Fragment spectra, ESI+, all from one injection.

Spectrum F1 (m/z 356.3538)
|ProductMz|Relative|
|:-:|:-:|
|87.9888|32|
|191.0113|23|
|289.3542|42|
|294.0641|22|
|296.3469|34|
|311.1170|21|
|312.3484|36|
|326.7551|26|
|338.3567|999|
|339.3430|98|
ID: The ion is C22H46NO2+. Some main peaks are unassigned, so the spectrum may be mixed. It comes off at 2037 s.

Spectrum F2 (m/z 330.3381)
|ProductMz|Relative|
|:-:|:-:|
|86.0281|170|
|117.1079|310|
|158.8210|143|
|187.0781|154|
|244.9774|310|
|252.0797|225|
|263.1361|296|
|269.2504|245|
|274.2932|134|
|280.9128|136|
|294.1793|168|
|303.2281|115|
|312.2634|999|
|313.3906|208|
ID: Ion formula probably C20H44NO2+. Some main peaks are unassigned, so the spectrum may be mixed. It comes off at 2037 s.

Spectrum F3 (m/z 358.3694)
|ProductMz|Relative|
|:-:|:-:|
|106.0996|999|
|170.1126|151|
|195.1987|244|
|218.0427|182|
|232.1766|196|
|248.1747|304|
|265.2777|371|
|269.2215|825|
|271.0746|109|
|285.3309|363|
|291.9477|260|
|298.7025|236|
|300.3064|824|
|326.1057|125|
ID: The ion is C22H48NO2+. It comes off at 2038 s.

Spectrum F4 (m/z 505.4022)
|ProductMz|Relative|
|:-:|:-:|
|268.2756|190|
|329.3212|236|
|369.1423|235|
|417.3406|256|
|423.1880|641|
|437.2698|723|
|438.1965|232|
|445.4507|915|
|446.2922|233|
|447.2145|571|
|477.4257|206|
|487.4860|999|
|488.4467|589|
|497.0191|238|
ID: Ion formula probably C30H53N2O4+. This scan alone may not settle the call. Some main peaks are unassigned, so the spectrum may be mixed. It comes off at 2038 s.

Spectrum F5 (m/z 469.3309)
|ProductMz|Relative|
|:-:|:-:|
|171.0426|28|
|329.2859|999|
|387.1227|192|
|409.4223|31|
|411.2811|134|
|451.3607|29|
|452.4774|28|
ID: C28H46NaO4+; most likely C28H46O4 as [M+Na]+. No structure assigned. This scan alone may not settle the call. It comes off at 2039 s.
Assigned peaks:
m/z 329.2859 C23H37O+

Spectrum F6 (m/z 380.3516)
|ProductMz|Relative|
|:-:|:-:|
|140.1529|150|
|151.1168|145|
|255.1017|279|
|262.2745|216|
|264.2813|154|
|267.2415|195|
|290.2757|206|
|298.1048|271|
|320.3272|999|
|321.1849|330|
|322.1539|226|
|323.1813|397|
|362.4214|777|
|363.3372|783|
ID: The ion is C22H47NNaO2+. Another ion of the same compound would help confirm this. Some main peaks are unassigned, so the spectrum may be mixed. It comes off at 2040 s.

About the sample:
Source: Homo sapiens
Instrument: LTQ Orbitrap Velos
Study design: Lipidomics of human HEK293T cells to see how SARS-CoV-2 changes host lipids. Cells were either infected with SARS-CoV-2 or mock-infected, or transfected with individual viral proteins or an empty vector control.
Material: cells
Strain: HEK293T
Treatment: viral protein NSP11 plasmid
Time: 48 h
Study: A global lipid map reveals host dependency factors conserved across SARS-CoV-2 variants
